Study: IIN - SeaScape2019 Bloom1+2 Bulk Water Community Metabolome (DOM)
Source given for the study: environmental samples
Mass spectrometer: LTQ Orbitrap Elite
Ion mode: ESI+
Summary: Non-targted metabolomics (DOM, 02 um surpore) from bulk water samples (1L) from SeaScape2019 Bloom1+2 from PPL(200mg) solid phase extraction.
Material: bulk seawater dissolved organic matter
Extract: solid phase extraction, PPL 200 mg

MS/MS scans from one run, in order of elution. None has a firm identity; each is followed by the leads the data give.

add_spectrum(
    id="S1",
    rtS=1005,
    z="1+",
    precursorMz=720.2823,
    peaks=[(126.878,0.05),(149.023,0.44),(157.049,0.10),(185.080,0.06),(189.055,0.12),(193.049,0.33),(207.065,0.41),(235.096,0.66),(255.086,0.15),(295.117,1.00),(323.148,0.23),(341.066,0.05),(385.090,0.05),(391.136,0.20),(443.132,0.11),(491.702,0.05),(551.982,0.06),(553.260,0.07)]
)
Ion C35H46NO15+, likely [M+NH4]+ of C35H42O15; structure open.
Peak assignments: 443.132 C23H23O9+; 391.136 C20H23O8+; 385.090 C20H17O8+; 323.148 C17H23O6+; 295.117 C15H19O6+; 255.086 C12H15O6+; 235.096 C13H15O4+; 207.065 C11H11O4+; 193.049 C10H9O4+; 189.055 C11H9O3+; 185.080 C9H13O4+; 157.049 C7H9O4+; 149.023 C8H5O3+

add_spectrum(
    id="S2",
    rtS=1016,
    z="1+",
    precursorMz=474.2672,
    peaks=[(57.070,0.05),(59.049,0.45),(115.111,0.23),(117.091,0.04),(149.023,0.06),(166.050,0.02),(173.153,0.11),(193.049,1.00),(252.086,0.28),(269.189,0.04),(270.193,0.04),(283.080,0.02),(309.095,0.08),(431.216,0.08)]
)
Tentative composition C23H40NO9+.
Peak assignments: 252.086 C12H14NO5+; 193.049 C10H9O4+; 173.153 C10H21O2+; 149.023 C8H5O3+; 117.091 C6H13O2+; 115.111 C7H15O+; 59.049 C3H7O+; 57.070 C4H9+

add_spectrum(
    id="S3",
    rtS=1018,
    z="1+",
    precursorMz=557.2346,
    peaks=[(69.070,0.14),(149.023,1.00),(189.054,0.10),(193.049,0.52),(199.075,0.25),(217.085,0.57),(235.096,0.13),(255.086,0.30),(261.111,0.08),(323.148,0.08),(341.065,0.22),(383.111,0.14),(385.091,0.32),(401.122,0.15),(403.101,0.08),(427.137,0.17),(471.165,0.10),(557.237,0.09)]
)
Tentative composition C30H37O10+.
Peak assignments: 557.237 C30H37O10+ precursor; 471.165 C25H27O9+; 427.137 C23H23O8+; 403.101 C20H19O9+; 401.122 C21H21O8+; 385.091 C20H17O8+; 383.111 C21H19O7+; 341.065 C18H13O7+; 323.148 C17H23O6+; 261.111 C15H17O4+; 255.086 C12H15O6+; 235.096 C13H15O4+; 217.085 C13H13O3+; 199.075 C13H11O2+; 193.049 C10H9O4+; 189.054 C11H9O3+; 149.023 C8H5O3+; 69.070 C5H9+

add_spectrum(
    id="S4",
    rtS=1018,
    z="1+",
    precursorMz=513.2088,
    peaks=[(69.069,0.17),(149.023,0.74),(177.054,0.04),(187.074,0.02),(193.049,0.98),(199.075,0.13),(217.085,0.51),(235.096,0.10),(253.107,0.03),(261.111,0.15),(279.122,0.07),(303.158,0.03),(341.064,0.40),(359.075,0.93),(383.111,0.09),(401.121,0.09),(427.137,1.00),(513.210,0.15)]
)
Tentative composition C28H33O9+.
Peak assignments: 513.210 C28H33O9+ precursor; 427.137 C23H23O8+; 401.121 C21H21O8+; 383.111 C21H19O7+; 359.075 C18H15O8+; 341.064 C18H13O7+; 279.122 C15H19O5+; 261.111 C15H17O4+; 235.096 C13H15O4+; 217.085 C13H13O3+; 199.075 C13H11O2+; 193.049 C10H9O4+; 177.054 C10H9O3+; 149.023 C8H5O3+; 69.069 C5H9+

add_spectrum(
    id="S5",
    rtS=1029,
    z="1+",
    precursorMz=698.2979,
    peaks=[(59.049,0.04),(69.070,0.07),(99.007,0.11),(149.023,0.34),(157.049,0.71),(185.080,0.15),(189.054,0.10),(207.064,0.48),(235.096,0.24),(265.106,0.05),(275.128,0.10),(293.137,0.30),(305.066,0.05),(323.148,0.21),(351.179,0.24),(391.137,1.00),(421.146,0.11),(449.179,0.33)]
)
Ion C33H48NO15+, likely [M+NH4]+ of C33H44O15; structure open.
Peak assignments: 449.179 C23H29O9+; 391.137 C20H23O8+; 351.179 C19H27O6+; 323.148 C17H23O6+; 293.137 C16H21O5+; 265.106 C14H17O5+; 235.096 C13H15O4+; 207.064 C11H11O4+; 189.054 C11H9O3+; 185.080 C9H13O4+; 157.049 C7H9O4+; 149.023 C8H5O3+; 99.007 C4H3O3+; 69.070 C5H9+; 59.049 C3H7O+

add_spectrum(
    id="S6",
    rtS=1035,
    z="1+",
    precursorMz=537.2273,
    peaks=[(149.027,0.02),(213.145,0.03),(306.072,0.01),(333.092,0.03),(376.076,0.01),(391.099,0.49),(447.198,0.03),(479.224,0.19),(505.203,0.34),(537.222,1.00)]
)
Mass differences fit CH4O to 505.203. Formula: undetermined. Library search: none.

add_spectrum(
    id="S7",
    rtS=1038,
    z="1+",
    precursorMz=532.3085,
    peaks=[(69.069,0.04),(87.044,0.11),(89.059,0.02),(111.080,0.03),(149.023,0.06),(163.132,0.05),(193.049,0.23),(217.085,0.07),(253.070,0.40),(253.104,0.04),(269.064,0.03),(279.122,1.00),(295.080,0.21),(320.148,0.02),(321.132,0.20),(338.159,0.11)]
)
Tentative composition C26H46NO10+.
Peak assignments: 279.122 C15H19O5+; 253.070 C12H13O6+; 217.085 C13H13O3+; 193.049 C10H9O4+; 163.132 C8H19O3+; 149.023 C8H5O3+; 87.044 C4H7O2+; 69.069 C5H9+

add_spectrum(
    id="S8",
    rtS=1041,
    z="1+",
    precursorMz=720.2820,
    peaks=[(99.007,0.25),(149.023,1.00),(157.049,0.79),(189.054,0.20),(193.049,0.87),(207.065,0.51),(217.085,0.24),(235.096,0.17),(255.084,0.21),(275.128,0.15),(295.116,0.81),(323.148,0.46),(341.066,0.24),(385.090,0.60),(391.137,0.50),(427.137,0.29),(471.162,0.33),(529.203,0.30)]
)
Ion C35H46NO15+, likely [M+NH4]+ of C35H42O15; structure open.
Peak assignments: 427.137 C23H23O8+; 391.137 C20H23O8+; 385.090 C20H17O8+; 341.066 C18H13O7+; 323.148 C17H23O6+; 295.116 C15H19O6+; 235.096 C13H15O4+; 217.085 C13H13O3+; 207.065 C11H11O4+; 193.049 C10H9O4+; 189.054 C11H9O3+; 157.049 C7H9O4+; 149.023 C8H5O3+; 99.007 C4H3O3+

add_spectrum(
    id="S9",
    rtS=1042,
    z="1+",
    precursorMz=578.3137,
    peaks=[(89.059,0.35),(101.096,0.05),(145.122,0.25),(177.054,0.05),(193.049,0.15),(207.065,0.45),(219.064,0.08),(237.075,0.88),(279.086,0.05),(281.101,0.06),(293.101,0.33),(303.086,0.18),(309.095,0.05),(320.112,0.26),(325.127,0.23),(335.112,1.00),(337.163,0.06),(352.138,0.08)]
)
Small ions: 145.122 C8H17O2+, 101.096 C6H13O+, 89.059 C4H9O2+. Formula: undetermined. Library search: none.

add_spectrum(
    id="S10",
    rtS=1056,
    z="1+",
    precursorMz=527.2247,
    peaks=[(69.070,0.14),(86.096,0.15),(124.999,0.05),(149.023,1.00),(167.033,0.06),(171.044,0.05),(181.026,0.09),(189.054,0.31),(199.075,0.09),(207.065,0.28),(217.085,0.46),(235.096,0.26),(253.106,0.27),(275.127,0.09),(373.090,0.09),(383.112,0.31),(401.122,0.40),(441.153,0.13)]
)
Small ions: 86.096 C5H12N+, 69.070 C5H9+. Formula: undetermined. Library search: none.

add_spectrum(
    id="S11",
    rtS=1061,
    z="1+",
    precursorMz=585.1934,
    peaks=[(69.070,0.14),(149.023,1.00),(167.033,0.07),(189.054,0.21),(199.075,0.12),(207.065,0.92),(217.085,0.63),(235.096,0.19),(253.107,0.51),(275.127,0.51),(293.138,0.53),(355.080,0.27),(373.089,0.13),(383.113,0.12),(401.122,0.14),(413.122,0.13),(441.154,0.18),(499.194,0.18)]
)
Tentative composition C30H33O12+.
Peak assignments: 499.194 C27H31O9+; 441.154 C24H25O8+; 413.122 C22H21O8+; 401.122 C21H21O8+; 373.089 C19H17O8+; 355.080 C19H15O7+; 293.138 C16H21O5+; 275.127 C16H19O4+; 253.107 C13H17O5+; 235.096 C13H15O4+; 217.085 C13H13O3+; 207.065 C11H11O4+; 199.075 C13H11O2+; 189.054 C11H9O3+; 167.033 C8H7O4+; 149.023 C8H5O3+; 69.070 C5H9+

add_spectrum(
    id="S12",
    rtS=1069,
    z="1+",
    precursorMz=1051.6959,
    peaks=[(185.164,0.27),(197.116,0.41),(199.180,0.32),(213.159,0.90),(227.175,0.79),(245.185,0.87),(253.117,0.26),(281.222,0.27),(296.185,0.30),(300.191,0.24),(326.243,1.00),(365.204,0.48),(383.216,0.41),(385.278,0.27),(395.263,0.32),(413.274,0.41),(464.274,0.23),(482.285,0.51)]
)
Formula: undetermined. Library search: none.

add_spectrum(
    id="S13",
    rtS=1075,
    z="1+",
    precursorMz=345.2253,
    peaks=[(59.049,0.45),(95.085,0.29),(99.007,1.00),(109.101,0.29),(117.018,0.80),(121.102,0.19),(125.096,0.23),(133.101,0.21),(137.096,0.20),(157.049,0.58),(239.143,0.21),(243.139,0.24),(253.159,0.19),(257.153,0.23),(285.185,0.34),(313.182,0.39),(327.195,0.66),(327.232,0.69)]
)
Tentative composition C18H33O6+.
Peak assignments: 257.153 C17H21O2+; 157.049 C7H9O4+; 137.096 C9H13O+; 133.101 C10H13+; 125.096 C8H13O+; 121.102 C9H13+; 117.018 C4H5O4+; 109.101 C8H13+; 99.007 C4H3O3+; 95.085 C7H11+; 59.049 C3H7O+

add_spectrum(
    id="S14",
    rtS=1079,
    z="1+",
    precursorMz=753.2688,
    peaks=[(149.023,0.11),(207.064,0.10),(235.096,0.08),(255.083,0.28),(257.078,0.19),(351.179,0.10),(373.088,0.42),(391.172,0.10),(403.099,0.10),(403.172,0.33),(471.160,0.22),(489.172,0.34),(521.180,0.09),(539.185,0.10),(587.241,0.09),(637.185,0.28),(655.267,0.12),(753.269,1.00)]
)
Ion C37H46NaO15+, likely [M+Na]+ of C37H46O15; structure open.
Peak assignments: 753.269 C37H46NaO15+ precursor; 637.185 C31H34NaO13+; 539.185 C27H32NaO10+; 521.180 C29H29O9+; 489.172 C23H30NaO10+; 471.160 C23H28NaO9+; 403.172 C20H28NaO7+; 403.099 C18H20NaO9+; 391.172 C19H28NaO7+; 373.088 C17H18NaO8+; 351.179 C19H27O6+; 257.078 C13H14NaO4+; 255.083 C10H16NaO6+; 235.096 C13H15O4+; 207.064 C11H11O4+; 149.023 C8H5O3+

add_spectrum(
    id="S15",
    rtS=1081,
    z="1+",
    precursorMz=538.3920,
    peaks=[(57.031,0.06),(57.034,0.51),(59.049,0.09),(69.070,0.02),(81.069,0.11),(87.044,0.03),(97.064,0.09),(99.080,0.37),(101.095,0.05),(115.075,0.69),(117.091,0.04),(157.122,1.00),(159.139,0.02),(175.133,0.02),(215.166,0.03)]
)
Ion C27H56NO9+, likely [M+NH4]+ of C27H52O9; structure open. Likely class: Organooxygen compounds.
Peak assignments: 157.122 C9H17O2+; 115.075 C6H11O2+; 101.095 C6H13O+; 99.080 C6H11O+; 97.064 C6H9O+; 81.069 C6H9+; 59.049 C3H7O+; 57.034 C3H5O+
